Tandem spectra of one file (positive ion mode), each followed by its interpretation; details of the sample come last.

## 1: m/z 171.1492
abundant, over 33% | 72.045 [C3H6NO+] 89.071 [C3H9N2O+] 171.149 [C9H19N2O+ (precursor)]
less abundant, 8 to 33% | 83.086 [C6H11+]
Interpretation: Likely formula C9H18N2O ([M+H]+, ion C9H19N2O+). (p = 0.90). Eluted at 621 s.
Ranked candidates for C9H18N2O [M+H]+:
  3-Cyclohexyl-1,1-dimethylurea, CN(C)C(=O)NC1CCCCC1: 0.15
  none of these: 0.85

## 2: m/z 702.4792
abundant, over 33% | 125.096 [C8H13O+] 279.195 [C17H27O3+] 421.295 [C25H41O5+] 461.326 617.405 [C36H57O8+]
less abundant, 8 to 33% | 216.768 226.952 261.184 [C17H25O2+] 267.159 [C15H23O4+] 319.227 [C20H31O3+] 362.925 385.274 [C25H37O3+] 403.284 425.305 443.316 599.394 [C36H55O7+]
low abundance, up to 8% | 301.216 [C20H29O2+] 430.912 457.293 475.304 581.383 635.411
Interpretation: Composition C37H68NO11+; not identified further. Class: Fatty Acyls. (p = 1.00). Eluted at 617 s.

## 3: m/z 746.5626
abundant, over 33% | 89.060 [C4H9O2+] 133.086 [C6H13O3+] 177.112 [C8H17O4+]
less abundant, 8 to 33% | 74.097 221.139 [C10H21O5+] 408.282 409.286 423.300 448.313 449.316 547.331 605.394 746.557 [C37H80NO13+ (precursor)]
low abundance, up to 8% | 87.045 [C4H7O2+] 266.185 303.338 316.244 400.073 407.279 [C24H39O5+] 422.299 447.312 460.884
Interpretation: Tentative composition C37H80NO13+. (p = 0.66). Eluted at 635 s.
Ranked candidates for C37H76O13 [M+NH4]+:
  CCCCCCCCCCCCCOCCOCCOCCOCCOCCOCCOCCOCCOCCOCCOCCOCCO: 0.16
  CCCCCCCCCCCC(C)OCCOCCOCCOCCOCCOCCOCCOCCOCCOCCOCCOCCO (in silico): 0.06
  none of these: 0.78

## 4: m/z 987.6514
abundant, over 33% | 74.097 [C4H12N+]
less abundant, 8 to 33% | 351.253 [C21H35O4+] 814.489 [C46H70O12+•] 846.514 864.526
low abundance, up to 8% | 130.086 [C6H12NO2+] 241.195 [C18H25+] 273.185 [C18H25O2+] 291.233 [C19H31O2+] 323.223 452.301 [C25H42NO6+] 478.257 492.274 [C30H38NO5+] 524.301 796.478 832.501
Interpretation: [M+NH4]+ of C55H87NO13; a weak lead is CCOC1CCC(CC(C)C2CC(=O)C(C)C=C(C)C(OCC)C(OC)C(=O)C(C)CC(C)C=CC=CC=C(C)C(OC)CC3CCC(C)C(O)(O3)C(=O)C(=O)N3CCCCC3C(=O)O2)CC1OC or something close to it. A better scan would help confirm this. (p = 0.52). Eluted at 619 s.
Ranked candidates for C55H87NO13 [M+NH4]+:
  CCCCOC1CCC(CC(C)C2CC(=O)C(C)C=C(C)C(O)C(OC)C(=O)C(C)CC(C)C=CC=CC=C(C)C(OC)CC3CCC(C)C(O)(O3)C(=O)C(=O)N3CCCCC3C(=O)O2)CC1OC: 0.05
  CCOC1CCC(CC(C)C2CC(=O)C(C)C=C(C)C(OCC)C(OC)C(=O)C(C)CC(C)C=CC=CC=C(C)C(OC)CC3CCC(C)C(O)(O3)C(=O)C(=O)N3CCCCC3C(=O)O2)CC1OC: 0.05
  C=C1C(C)CC(C)C=CC=CC=C(C)C(OC)CC2CCC(C)C(O)(O2)C(=O)C(=O)N2CCCCC2C(=O)OC(C(C)CC2CCC(OCCOC)C(OC)C2)CC(=O)C(C)C=C(C)C(O)C1OC: 0.04
  CCCOC1CCC(CC(C)C2CC(=O)C(C)C=C(C)C(OC)C(OC)C(=O)C(C)CC(C)C=CC=CC=C(C)C(OC)CC3CCC(C)C(O)(O3)C(=O)C(=O)N3CCCCC3C(=O)O2)CC1OC: 0.03
  none of these: 0.83

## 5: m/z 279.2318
abundant, over 33% | 95.050 [C6H7O+] 121.101 [C9H13+] 135.117 [C10H15+] 149.023 233.226 [C17H29+] 279.233 [C18H31O2+ (precursor)]
less abundant, 8 to 33% | 57.070 [C4H9+] 67.055 [C5H7+] 69.070 [C5H9+] 81.070 [C6H9+] 83.086 [C6H11+] 93.070 [C7H9+] 95.086 [C7H11+] 107.086 [C8H11+] 109.101 [C8H13+] 137.133 [C10H17+] 149.132 [C11H17+] 167.142 [C11H19O+] 221.190 [C15H25O+] 243.212 [C18H27+] 251.144 261.221 [C18H29O+]
Interpretation: Composition C18H31O2+; not identified further. (p = 0.99). Eluted at 623 s.

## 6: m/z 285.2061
abundant, over 33% | 183.138 [C11H19O2+]
less abundant, 8 to 33% | 81.071 [C6H9+] 95.086 [C7H11+] 137.133 [C10H17+]
low abundance, up to 8% | 261.895
Interpretation: Likely formula C16H28O4 ([M+H]+, ion C16H29O4+). (p = 0.85). Eluted at 612 s.
Ranked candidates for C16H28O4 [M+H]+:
  CCCCCCC1C(=O)OC(C)C1OC(=O)CC(C)C: 0.22
  CCCCCCC1C(=O)OC(C)C1OC(=O)C(C)CC: 0.05
  none of these: 0.73

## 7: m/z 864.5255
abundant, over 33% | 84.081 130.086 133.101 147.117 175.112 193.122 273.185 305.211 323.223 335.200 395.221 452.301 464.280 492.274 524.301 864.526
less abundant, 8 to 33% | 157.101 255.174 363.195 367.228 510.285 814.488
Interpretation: Small ions: 157.101 C12H13+, 147.117 C11H15+, 133.101 C10H13+, 130.086 C6H12NO2+, 84.081 C5H10N+. Commonly read as 84.081 (lysine or pipecolate immonium), though other structures fit. Eluted at 618 s.

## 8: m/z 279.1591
abundant, over 33% | 149.023 [C8H5O3+]
less abundant, 8 to 33% | 57.071 [C4H9+]
low abundance, up to 8% | 95.086 [C7H11+]
Interpretation: [M+H]+ of C16H22O4; a weak lead is Dibutyl phthalate, CCCCOC(=O)c1ccccc1C(=O)OCCCC or something close to it. (p = 0.67). Eluted at 615 s.
Ranked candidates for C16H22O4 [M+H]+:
  Dibutyl phthalate, CCCCOC(=O)c1ccccc1C(=O)OCCCC: 0.67
  Diisobutyl phthalate, CC(C)COC(=O)c1ccccc1C(=O)OCC(C)C: 0.08
  none of these: 0.25

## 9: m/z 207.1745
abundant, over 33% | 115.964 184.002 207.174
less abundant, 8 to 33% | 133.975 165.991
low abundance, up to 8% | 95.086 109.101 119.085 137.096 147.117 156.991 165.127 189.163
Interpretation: Composition C14H23O+; not identified further. A better scan would help confirm this. Some main peaks are unassigned, so the spectrum may be mixed. Eluted at 608 s.

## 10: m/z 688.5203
abundant, over 33% | 74.097 89.060 [C4H9O2+] 133.086 [C6H13O3+] 177.112 [C8H17O4+]
less abundant, 8 to 33% | 219.918 221.139 [C10H21O5+] 503.306 [C22H47O12+]
low abundance, up to 8% | 54.972 175.096 [C8H15O4+] 265.164 [C12H25O6+] 309.190 [C14H29O7+] 415.253 450.937 515.213 610.179
Interpretation: Tentative composition C34H74NO12+. Class: Organooxygen compounds. (p = 0.89). Eluted at 621 s.

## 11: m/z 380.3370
abundant, over 33% | 89.060 133.086 195.123 [C8H19O5+] 363.310 [C20H43O5+]
less abundant, 8 to 33% | 57.071 [C4H9+] 71.086 [C5H11+] 74.097 85.102 [C6H13+] 107.071 [C4H11O3+] 151.097 [C6H15O4+] 177.112 217.064 257.247
low abundance, up to 8% | 99.117 [C7H15+] 169.194 195.143
Interpretation: Likely 3,6,9,12-Tetraoxatetracosan-1-ol, CCCCCCCCCCCCOCCOCCOCCOCCO or a close isomer (C20H42O5, [M+NH4]+). (p = 0.81). Eluted at 633 s.
Ranked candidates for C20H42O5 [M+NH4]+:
  3,6,9,12-Tetraoxatetracosan-1-ol, CCCCCCCCCCCCOCCOCCOCCOCCO: 0.81
  2-[2-[2-[2-(3-methylundecoxy)ethoxy]ethoxy]ethoxy]ethanol, CCCCCCCCC(C)CCOCCOCCOCCOCCO: 0.06
  none of these: 0.13

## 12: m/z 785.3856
abundant, over 33% | 74.097 [C4H12N+] 151.076 [C9H11O2+] 179.107 [C11H15O2+] 288.050 [C14H10NO6+]
less abundant, 8 to 33% | 95.086 [C7H11+] 107.086 [C8H11+] 111.081 [C7H11O+] 123.081 [C8H11O+] 135.080 [C9H11O+] 137.096 [C9H13O+] 153.091 [C9H13O2+] 155.106 191.106 [C12H15O2+] 209.117 [C12H17O3+] 217.135 392.112 410.120 [C19H22O10+•] 620.244
low abundance, up to 8% | 93.070 [C7H9+] 161.095 314.064 602.238
Interpretation: Tentative composition C41H57N2O13+. (p = 0.71). Eluted at 630 s.

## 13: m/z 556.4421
abundant, over 33% | 89.060 [C4H9O2+] 133.086 [C6H13O3+] 177.112 [C8H17O4+]
less abundant, 8 to 33% | 57.071 [C4H9+] 71.086 [C5H11+] 85.102 [C6H13+] 221.139 [C10H21O5+] 257.248 [C16H33O2+] 371.226 539.416 [C28H59O9+]
low abundance, up to 8% | 73.065 [C4H9O+] 87.045 [C4H7O2+] 97.102 [C7H13+] 99.117 [C7H15+] 111.117 [C8H15+] 117.091 [C6H13O2+] 169.195 [C12H25+] 213.222 [C14H29O+] 301.273 [C18H37O3+] 327.200 556.445 [C28H62NO9+ (precursor)]
Interpretation: Likely Octaethylene glycol monododecyl ether, CCCCCCCCCCCCOCCOCCOCCOCCOCCOCCOCCOCCO or a close isomer (C28H58O9, [M+NH4]+). (p = 0.71). Eluted at 627 s.
Ranked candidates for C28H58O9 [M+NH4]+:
  Octaethylene glycol monododecyl ether, CCCCCCCCCCCCOCCOCCOCCOCCOCCOCCOCCOCCO: 0.71
  none of these: 0.29

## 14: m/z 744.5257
abundant, over 33% | 74.097 407.279 [C24H39O5+] 447.311 603.389
less abundant, 8 to 33% | 125.096 [C8H13O+] 265.180 [C16H25O3+] 305.210 389.268 [C24H37O4+] 421.295 [C25H41O5+] 429.300 585.378
low abundance, up to 8% | 247.169 [C16H23O2+] 267.159 [C15H23O4+] 279.196 [C17H27O3+] 371.257 403.284 [C25H39O4+] 411.293 439.306 [C25H43O6+] 617.403 621.400
Interpretation: Composition C40H74NO11+; not identified further. A better scan would help confirm this. (p = 0.96). Eluted at 635 s.

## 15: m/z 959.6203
abundant, over 33% | 429.259 430.265 [C18H40NO10+] 451.246 619.304 636.313 [C33H48O12+•] 637.317 814.489 [C46H70O12+•] 864.526 [C50H74NO11+]
less abundant, 8 to 33% | 107.086 [C8H11+] 130.086 [C6H12NO2+] 214.045 241.195 [C18H25+] 273.185 [C18H25O2+] 291.232 [C19H31O2+] 351.254 [C21H35O4+] 419.217 [C22H31N2O6+] 452.245 [C30H32N2O2+•] 478.258 [C29H36NO5+] 492.272 [C27H40O8+•] 575.309 [C31H45NO9+•] 796.470 [C41H68N2O13+•] 846.507
Interpretation: Tentative composition C53H87N2O13+. (p = 0.89). Eluted at 619 s.

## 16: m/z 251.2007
abundant, over 33% | 191.180 [C14H23+] 233.190 [C16H25O+] 251.202 [C16H27O2+ (precursor)]
less abundant, 8 to 33% | 81.071 [C6H9+] 83.086 [C6H11+] 95.086 [C7H11+] 97.066 [C6H9O+] 113.060 [C6H9O2+] 125.060 [C7H9O2+] 215.179 [C16H23+]
low abundance, up to 8% | 69.071 [C5H9+] 85.102 [C6H13+] 109.101 [C8H13+] 121.101 [C9H13+] 123.117 [C9H15+] 135.117 [C10H15+] 137.133 [C10H17+] 143.070 149.132 [C11H17+] 181.122 [C11H17O2+] 195.139 [C12H19O2+] 223.206 [C15H27O+]
Interpretation: [M+H]+ of C16H26O2; best candidate, uncertain: Sclareolide, CC1(C)CCCC2(C)C1CCC1(C)OC(=O)CC12. Class: Naphthofurans. (p = 0.59). Eluted at 611 s.
Ranked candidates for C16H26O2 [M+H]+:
  Sclareolide, CC1(C)CCCC2(C)C1CCC1(C)OC(=O)CC12: 0.59
  CC1CCC2C(C)(C)CCCC23OC(=O)CC13C: 0.07
  CC1CC2C(C)(C)CCCC2(C)C2CC(=O)OC12: 0.06
  CC1CCC2C(C)(C)CCCC23CC(=O)OC13C: 0.05
  CC1CCCC2(C)C1CCC(C)C21CCC(=O)O1: 0.03
  none of these: 0.20

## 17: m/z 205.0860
abundant, over 33% | 149.023 [C8H5O3+]
less abundant, 8 to 33% | 57.071 [C4H9+] 81.070 [C6H9+] 109.101 113.964 121.101 [C9H13+] 135.117 149.133
low abundance, up to 8% | 95.086 107.086 [C8H11+] 123.081 [C8H11O+] 123.117 131.974 149.096 [C10H13O+]
Interpretation: [M+H-H2O]+ of C12H14O4; best candidate, uncertain: Monobutyl phthalate, CCCCOC(=O)c1ccccc1C(=O)O. Class: Benzene and substituted derivatives. (p = 0.56). Eluted at 618 s.
Ranked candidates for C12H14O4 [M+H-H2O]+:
  Monobutyl phthalate, CCCCOC(=O)c1ccccc1C(=O)O: 0.56
  none of these: 0.44

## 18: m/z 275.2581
abundant, over 33% | 71.086 [C5H11+] 85.102 [C6H13+] 89.060 107.071 [C4H11O3+]
less abundant, 8 to 33% | 57.071 [C4H9+] 151.851
Interpretation: Likely 2-(2-dodecoxyethoxy)ethanol, CCCCCCCCCCCCOCCOCCO or a close isomer (C16H34O3, [M+H]+). Class: Organooxygen compounds. (p = 0.76). Eluted at 635 s.
Ranked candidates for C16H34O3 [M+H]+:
  2-(2-dodecoxyethoxy)ethanol, CCCCCCCCCCCCOCCOCCO: 0.76
  none of these: 0.24

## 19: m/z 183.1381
abundant, over 33% | 81.070 [C6H9+] 95.086 [C7H11+] 137.133 [C10H17+] 183.138 [C11H19O2+ (precursor)]
less abundant, 8 to 33% | 55.055 [C4H7+] 67.055 [C5H7+] 69.071 [C5H9+] 83.086 [C6H11+]
low abundance, up to 8% | 57.071 [C4H9+] 109.065 [C7H9O+] 165.127 [C11H17O+]
Interpretation: Likely formula C11H18O2 ([M+H]+, ion C11H19O2+). (p = 0.85). Eluted at 612 s.

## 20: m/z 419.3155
abundant, over 33% | 71.086 [C5H11+] 85.102 [C6H13+] 149.024 [C8H5O3+]
less abundant, 8 to 33% | 57.071 [C4H9+] 127.148 [C9H19+] 216.988 217.015 303.327
low abundance, up to 8% | 66.035 74.097 141.031 167.034 [C8H7O4+] 396.953 403.903
Interpretation: Likely formula C26H42O4 ([M+H]+, ion C26H43O4+). Class: Benzene and substituted derivatives. (p = 0.94). Eluted at 622 s.
Ranked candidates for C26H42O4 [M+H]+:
  Diisononyl phthalate, CC(C)CCCCCCOC(=O)c1ccccc1C(=O)OCCCCCCC(C)C: 0.30
  Bis(3,5,5-trimethylhexyl) phthalate, CC(CCOC(=O)c1ccccc1C(=O)OCCC(C)CC(C)(C)C)CC(C)(C)C: 0.05
  bis(2,4-dimethylheptyl) benzene-1,2-dicarboxylate, CCCC(C)CC(C)COC(=O)c1ccccc1C(=O)OCC(C)CC(C)CCC: 0.03
  none of these: 0.62

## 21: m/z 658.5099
abundant, over 33% | 89.060 [C4H9O2+] 133.086 [C6H13O3+] 177.112 [C8H17O4+] 459.280 [C20H43O11+]
less abundant, 8 to 33% | 221.139 [C10H21O5+] 579.358 624.411 624.912
low abundance, up to 8% | 87.045 [C4H7O2+] 131.071 [C6H11O3+] 265.165 [C12H25O6+] 415.256 578.856 623.909 658.509 [C33H72NO11+ (precursor)]
Interpretation: Likely formula C33H68O11 ([M+NH4]+, ion C33H72NO11+). Class: Organooxygen compounds. (p = 0.73). Eluted at 635 s.
Ranked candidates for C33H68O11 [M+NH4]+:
  CCCCCCCCCCCC(C)OCCOCCOCCOCCOCCOCCOCCOCCOCCOCCO: 0.18
  C13-Alcohol-10-ethoxylate, CCCCCCCCCCCCCOCCOCCOCCOCCOCCOCCOCCOCCOCCOCCO: 0.11
  none of these: 0.71

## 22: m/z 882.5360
abundant, over 33% | 84.081 [C5H10N+] 130.086 [C6H12NO2+] 133.101 [C10H13+] 147.117 [C11H15+] 175.112 [C12H15O+] 193.122 [C12H17O2+] 273.185 [C18H25O2+] 305.211 [C19H29O3+] 306.170 [C17H24NO4+] 323.221 [C19H31O4+] 334.165 [C18H24NO5+] 335.200 [C23H27O2+] 352.175 [C18H26NO6+] 452.300 [C25H42NO6+] 464.280 [C29H38NO4+] 492.274 [C30H38NO5+] 510.285 [C30H40NO6+] 524.300 [C31H42NO6+] 814.487 [C46H70O12+•] 864.528 [C50H74NO11+]
less abundant, 8 to 33% | 255.174 [C18H23O+] 363.195 [C24H27O3+]
Interpretation: Tentative composition C50H76NO12+. (p = 0.52). Eluted at 619 s.

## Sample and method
Acquired on: Q Exactive HF
Preparation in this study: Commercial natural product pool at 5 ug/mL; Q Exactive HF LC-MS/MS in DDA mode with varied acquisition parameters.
Material: commercial natural products pool
Method: DDA, NCE 20
Dose: 5 ug/mL
Data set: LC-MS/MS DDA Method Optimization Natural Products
